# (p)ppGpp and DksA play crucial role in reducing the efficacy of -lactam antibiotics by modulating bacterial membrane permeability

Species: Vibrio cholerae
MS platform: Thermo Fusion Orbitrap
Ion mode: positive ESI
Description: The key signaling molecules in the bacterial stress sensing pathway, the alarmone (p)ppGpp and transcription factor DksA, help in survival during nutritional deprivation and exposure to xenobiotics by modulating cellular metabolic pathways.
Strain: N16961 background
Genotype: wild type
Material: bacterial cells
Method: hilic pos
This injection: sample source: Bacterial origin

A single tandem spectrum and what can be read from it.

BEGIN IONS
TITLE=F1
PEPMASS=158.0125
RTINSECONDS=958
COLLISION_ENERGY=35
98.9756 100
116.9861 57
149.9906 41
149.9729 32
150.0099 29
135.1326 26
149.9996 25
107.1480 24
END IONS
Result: Reads as inorganic or metal-containing ion.
